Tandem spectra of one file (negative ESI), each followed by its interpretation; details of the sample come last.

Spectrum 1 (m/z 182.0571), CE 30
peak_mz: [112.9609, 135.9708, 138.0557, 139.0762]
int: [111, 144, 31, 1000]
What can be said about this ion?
Ion formula probably C7H8N3O3-. Another ion of the same compound would help confirm this. Much of the strong signal is not assigned to this ion. The spectrum may be mixed. Retention 91 s.

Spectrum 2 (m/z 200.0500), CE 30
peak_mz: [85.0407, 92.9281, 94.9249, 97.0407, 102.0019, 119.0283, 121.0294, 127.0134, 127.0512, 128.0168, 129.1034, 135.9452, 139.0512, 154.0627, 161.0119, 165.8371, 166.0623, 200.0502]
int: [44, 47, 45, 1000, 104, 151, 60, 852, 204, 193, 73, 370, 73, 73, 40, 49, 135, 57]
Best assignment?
Losses from the precursor: H2S to 166.0623. Fragments with one fitting formula: 139.0512 C6H7N2O2-, 127.0512 C5H7N2O2-, 97.0407 C4H5N2O-. Retention 92 s.

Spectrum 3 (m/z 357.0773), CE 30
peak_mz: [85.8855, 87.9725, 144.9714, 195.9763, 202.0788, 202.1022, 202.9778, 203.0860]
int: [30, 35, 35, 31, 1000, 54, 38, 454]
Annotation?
Candidate ion formulas, none certain: C22H13O5-, score 0.71. If right, neutral C22H14O5, [M-H]-. Retention 90 s.

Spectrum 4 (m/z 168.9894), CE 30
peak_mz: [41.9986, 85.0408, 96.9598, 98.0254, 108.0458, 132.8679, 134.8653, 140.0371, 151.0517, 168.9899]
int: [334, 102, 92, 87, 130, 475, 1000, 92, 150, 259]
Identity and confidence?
Unassigned. Retention 91 s.

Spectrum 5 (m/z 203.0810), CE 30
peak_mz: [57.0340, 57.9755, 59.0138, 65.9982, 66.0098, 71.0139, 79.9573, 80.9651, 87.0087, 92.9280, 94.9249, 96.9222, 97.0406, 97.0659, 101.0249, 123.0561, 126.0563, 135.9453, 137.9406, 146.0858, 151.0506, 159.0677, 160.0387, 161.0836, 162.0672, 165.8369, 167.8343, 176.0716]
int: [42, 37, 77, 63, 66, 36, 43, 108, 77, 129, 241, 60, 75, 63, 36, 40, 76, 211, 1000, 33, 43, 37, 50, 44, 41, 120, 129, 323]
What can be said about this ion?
Fragments with one fitting formula: 126.0563 C6H8NO2-, 97.0659 C6H9O-, 97.0406 C4H5N2O-, 59.0138 C2H3O2-. The spectrum may be mixed. Retention 90 s.

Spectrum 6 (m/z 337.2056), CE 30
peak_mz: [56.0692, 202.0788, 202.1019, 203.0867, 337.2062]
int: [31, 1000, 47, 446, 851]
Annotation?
Probably not a sample metabolite as such: calcium adduct ion, CaC18H33O3-. Retention 90 s.

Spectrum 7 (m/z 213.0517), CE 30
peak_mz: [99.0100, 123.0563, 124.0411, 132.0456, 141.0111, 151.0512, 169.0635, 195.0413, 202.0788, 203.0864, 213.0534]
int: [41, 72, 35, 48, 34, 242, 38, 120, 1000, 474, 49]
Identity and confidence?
Losses from the precursor: H2O to 195.0413. Fragments with one fitting formula: 123.0563 C6H7N2O-. Retention 92 s.

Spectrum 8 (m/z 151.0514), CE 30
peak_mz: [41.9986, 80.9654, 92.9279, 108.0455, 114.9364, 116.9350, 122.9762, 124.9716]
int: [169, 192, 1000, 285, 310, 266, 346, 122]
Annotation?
Ion C7H7N2O2-, likely [M-H]- of C7H8N2O2; structure open. Much of the strong signal is not assigned to this ion. Retention 90 s.

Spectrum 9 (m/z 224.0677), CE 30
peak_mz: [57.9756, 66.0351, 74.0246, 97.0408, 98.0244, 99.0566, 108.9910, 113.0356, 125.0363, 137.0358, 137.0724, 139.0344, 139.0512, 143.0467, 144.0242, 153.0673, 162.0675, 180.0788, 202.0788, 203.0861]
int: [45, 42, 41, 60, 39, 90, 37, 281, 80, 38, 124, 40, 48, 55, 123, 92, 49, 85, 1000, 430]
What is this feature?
Ion C9H10N3O4-, likely [M-H]- of C9H11N3O4; structure open. Much of the strong signal is not assigned to this ion. Retention 91 s.

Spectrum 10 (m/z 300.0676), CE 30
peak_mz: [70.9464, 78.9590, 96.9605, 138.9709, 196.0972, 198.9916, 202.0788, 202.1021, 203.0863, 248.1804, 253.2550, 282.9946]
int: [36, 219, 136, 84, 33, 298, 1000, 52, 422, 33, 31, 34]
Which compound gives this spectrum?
Candidate ion formulas, none certain: C12H16ClN3O2P-, score 0.42. The spectrum may be mixed. Retention 92 s.

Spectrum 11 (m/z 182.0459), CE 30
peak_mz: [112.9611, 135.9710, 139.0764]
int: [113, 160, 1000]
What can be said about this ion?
Ion formula probably C8H8NO4-. Much of the strong signal is not assigned to this ion. The spectrum may be mixed. Retention 90 s.

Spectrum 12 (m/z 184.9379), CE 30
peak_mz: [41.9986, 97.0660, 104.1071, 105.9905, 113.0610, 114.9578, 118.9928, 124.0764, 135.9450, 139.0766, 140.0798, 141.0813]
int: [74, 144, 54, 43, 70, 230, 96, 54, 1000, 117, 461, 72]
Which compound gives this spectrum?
Unknown. The spectrum may be mixed. Retention 91 s.

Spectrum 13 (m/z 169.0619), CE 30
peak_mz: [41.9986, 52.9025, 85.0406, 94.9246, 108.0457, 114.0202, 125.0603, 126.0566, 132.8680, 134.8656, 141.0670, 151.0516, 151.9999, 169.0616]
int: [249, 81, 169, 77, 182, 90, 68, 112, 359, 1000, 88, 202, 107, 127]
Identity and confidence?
Ion formula probably C7H9N2O3-. The spectrum may be mixed. Retention 92 s.

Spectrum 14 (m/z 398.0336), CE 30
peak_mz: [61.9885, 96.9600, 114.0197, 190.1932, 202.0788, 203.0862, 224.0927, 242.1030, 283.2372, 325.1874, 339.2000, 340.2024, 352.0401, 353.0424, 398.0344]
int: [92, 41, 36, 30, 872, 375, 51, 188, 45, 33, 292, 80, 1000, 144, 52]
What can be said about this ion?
Candidate ion formulas, none certain: C19H12NO7S-, score 0.54. If right, neutral C19H13NO7S, [M-H]-. The spectrum may be mixed. Retention 89 s.

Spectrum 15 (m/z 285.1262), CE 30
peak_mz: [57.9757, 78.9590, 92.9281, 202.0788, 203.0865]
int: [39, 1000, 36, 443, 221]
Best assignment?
Ion formula probably C14H22O4P-. Retention 90 s.
Peaks: 78.9590: O3P-
Candidates for C14H23O4P [M-H]-, with the chance of each: 0.15 (2,4-ditert-butylphenyl) dihydrogen phosphate, CC(C)(C)c1ccc(OP(=O)(O)O)c(C(C)(C)C)c1; 0.04 (4-octylphenyl) dihydrogen phosphate, CCCCCCCCc1ccc(OP(=O)(O)O)cc1; 0.81 other

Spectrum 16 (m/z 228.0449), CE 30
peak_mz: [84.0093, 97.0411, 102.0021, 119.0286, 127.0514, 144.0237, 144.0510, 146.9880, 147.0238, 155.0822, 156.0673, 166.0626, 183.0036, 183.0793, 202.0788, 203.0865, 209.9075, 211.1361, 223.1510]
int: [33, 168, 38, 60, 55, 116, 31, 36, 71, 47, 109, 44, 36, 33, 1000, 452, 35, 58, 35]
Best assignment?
Fragments with one fitting formula: 127.0514 C5H7N2O2-, 97.0411 C4H5N2O-. The spectrum may be mixed. Retention 91 s.

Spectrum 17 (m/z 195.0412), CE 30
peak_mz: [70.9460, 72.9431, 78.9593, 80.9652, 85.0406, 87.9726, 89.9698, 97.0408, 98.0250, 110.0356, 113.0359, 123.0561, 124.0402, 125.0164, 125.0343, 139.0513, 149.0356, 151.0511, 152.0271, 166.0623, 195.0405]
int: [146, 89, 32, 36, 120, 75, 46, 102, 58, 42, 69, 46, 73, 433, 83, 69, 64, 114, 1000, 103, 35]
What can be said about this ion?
Ion formula probably C8H7N2O4-. Another ion of the same compound would help confirm this. Much of the strong signal is not assigned to this ion. Retention 91 s.

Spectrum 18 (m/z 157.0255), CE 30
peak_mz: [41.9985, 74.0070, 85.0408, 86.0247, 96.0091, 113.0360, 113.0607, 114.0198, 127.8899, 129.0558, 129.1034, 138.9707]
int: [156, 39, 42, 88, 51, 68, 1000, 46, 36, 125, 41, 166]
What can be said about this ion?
Fragments with one fitting formula: 113.0360 C4H5N2O2-, 96.0091 C4H2NO2-, 86.0247 C3H4NO2-. The spectrum may be mixed. Retention 92 s.

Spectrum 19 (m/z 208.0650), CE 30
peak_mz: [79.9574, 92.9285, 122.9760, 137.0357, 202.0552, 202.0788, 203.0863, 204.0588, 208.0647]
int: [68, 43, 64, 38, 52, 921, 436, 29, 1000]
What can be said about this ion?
Ion formula probably C7H14NO4S-. Much of the strong signal is not assigned to this ion. Retention 91 s.

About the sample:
Acquired on: Thermo Orbitrap Exploris 120
Run type: pooled QC
Sample: material: Tumor cells; chromatography: HILIC; ACQUITY UPLC BEH Amide (150 x 2.1 mm, 1.7 μm)
Project: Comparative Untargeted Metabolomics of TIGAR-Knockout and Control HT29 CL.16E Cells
